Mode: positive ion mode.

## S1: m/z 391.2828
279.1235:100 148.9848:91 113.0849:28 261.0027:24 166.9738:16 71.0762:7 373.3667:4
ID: Tentative composition C24H39O4+. A better scan would help confirm this. Some main peaks are unassigned, so the spectrum may be mixed. Retention time: 82.4 min.

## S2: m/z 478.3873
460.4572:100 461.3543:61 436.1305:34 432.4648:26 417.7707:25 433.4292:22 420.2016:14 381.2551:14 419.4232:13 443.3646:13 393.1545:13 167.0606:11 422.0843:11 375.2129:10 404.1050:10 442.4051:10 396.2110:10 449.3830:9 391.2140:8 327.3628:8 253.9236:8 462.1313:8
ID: Tentative composition C29H52NO4+. Retention time: 82.5 min.

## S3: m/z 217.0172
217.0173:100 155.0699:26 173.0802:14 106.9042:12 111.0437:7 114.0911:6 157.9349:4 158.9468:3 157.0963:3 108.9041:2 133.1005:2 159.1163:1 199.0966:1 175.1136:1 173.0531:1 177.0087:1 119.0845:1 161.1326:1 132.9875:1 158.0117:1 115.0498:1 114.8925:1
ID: Low-mass fragments fit 111.0437 C6H7O2+. No confident formula. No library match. Retention time: 82.5 min.

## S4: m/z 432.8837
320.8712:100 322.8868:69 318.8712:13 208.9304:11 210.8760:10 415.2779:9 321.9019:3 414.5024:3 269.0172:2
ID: Reads as inorganic or metal-containing ion. A better scan would help confirm this. Retention time: 82.7 min.

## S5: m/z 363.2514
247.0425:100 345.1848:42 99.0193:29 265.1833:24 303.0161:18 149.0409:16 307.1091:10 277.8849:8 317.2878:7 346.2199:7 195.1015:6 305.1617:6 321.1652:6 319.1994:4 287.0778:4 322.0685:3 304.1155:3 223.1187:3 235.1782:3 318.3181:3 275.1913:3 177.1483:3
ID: Tentative composition C22H35O4+. A better scan would help confirm this. Some main peaks are unassigned, so the spectrum may be mixed. Retention time: 82.7 min.

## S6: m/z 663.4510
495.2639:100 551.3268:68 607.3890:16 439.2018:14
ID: [M+H]+ of C42H63O4P, probably Tris(2,4-di-tert-butylphenyl)phosphate, CC(C)(C)c1ccc(OP(=O)(Oc2ccc(C(C)(C)C)cc2C(C)(C)C)Oc2ccc(C(C)(C)C)cc2C(C)(C)C)c(C(C)(C)C)c1. Retention time: 82.7 min.
Fragment ions: 439.2018 C26H32O4P+; 495.2639 C30H40O4P+; 551.3268 C34H48O4P+; 607.3890 C38H56O4P+ (loss of C4H8)
Structure candidates for C42H63O4P [M+H]+, most likely first: Tris(2,4-di-tert-butylphenyl)phosphate, CC(C)(C)c1ccc(OP(=O)(Oc2ccc(C(C)(C)C)cc2C(C)(C)C)Oc2ccc(C(C)(C)C)cc2C(C)(C)C)c(C(C)(C)C)c1: 0.80; tris(3,5-ditert-butylphenyl) phosphate, CC(C)(C)c1cc(OP(=O)(Oc2cc(C(C)(C)C)cc(C(C)(C)C)c2)Oc2cc(C(C)(C)C)cc(C(C)(C)C)c2)cc(C(C)(C)C)c1: 0.04; something else: 0.16

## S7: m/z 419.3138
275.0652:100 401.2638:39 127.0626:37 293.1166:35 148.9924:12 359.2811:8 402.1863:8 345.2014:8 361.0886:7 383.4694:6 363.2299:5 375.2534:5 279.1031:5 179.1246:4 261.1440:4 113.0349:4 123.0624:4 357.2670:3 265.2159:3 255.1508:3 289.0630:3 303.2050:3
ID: Tentative composition C26H43O4+. A better scan would help confirm this. Some main peaks are unassigned, so the spectrum may be mixed. Retention time: 82.8 min.

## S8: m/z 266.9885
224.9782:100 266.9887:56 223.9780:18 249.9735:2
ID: Reads as inorganic or metal-containing ion. Retention time: 82.9 min.

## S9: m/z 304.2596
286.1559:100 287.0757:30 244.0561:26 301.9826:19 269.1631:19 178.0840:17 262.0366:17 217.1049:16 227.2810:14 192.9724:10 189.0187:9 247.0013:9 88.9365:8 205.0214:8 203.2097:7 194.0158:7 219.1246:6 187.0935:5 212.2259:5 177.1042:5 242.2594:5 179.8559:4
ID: Composition C18H35NNaO+; not identified further. This ion alone may not settle the call. Retention time: 82.9 min.

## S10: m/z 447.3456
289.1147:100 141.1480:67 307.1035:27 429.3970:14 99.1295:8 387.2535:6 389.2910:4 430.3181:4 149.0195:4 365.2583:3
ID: Tentative composition C28H47O4+. A better scan would help confirm this. Some main peaks are unassigned, so the spectrum may be mixed. Retention time: 83.0 min.

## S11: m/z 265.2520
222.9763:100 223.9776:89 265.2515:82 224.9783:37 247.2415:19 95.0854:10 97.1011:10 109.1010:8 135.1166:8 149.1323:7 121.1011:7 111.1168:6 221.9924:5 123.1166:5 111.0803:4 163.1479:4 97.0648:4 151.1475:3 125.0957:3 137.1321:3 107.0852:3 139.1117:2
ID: Composition C18H33O+; not identified further. Some main peaks are unassigned, so the spectrum may be mixed. Retention time: 83.1 min.

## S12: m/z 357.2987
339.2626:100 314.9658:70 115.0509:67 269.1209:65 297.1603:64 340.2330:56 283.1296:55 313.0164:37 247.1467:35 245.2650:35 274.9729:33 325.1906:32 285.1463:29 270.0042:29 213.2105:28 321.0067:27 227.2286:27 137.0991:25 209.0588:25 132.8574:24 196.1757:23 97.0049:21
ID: Tentative composition C21H41O4+. A better scan would help confirm this. Retention time: 83.1 min.

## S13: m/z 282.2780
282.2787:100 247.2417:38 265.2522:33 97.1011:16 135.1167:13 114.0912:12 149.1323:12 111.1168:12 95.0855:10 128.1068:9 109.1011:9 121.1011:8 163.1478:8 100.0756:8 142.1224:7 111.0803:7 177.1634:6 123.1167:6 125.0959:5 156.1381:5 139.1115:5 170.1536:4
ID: A weak lead: FA 18:1 amide, C18H35NO, [M+H]+. Retention time: 83.1 min.
Fragment ions: 95.0855 C7H11+; 97.1011 C7H13+; 100.0756 C5H10NO+; 109.1011 C8H13+; 111.0803 C7H11O+; 111.1168 C8H15+; 114.0912 C6H12NO+; 121.1011 C9H13+; 123.1167 C9H15+; 125.0959 C8H13O+; 128.1068 C7H14NO+; 135.1167 C10H15+; 139.1115 C9H15O+; 142.1224 C8H16NO+; 149.1323 C11H17+; 156.1381 C9H18NO+; 170.1536 C10H20NO+; 247.2417 C18H31+ (loss of H2O + NH3); 265.2522 C18H33O+ (loss of NH3); 282.2787 precursor

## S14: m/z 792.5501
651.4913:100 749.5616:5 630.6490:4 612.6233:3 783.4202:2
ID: Composition C45H79NO8P+; not identified further. Likely class: Glycerophospholipids. A better scan would help confirm this. Retention time: 83.2 min.
Fragment ions: 651.4913 C42H68O3P+

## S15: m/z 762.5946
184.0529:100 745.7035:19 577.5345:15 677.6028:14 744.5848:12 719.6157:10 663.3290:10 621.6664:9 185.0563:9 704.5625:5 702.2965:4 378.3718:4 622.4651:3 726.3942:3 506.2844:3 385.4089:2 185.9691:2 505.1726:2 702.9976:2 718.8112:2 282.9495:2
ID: Tentative composition C42H85NO8P+. A better scan would help confirm this. Retention time: 83.2 min.

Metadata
Source: Mus musculus
Acquired on: LTQ Orbitrap Velos
Study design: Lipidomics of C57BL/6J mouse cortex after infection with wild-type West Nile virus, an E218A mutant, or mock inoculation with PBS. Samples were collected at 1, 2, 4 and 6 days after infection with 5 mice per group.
Sample metadata: extract: MPLEx chloroform/methanol, lipid phase; strain: C57BL/6J; method: LC-MS/MS lipidomics, positive mode, C18 150 mm; time: 6 days; material: brain cortex; treatment: West Nile virus E218A mutant
Project: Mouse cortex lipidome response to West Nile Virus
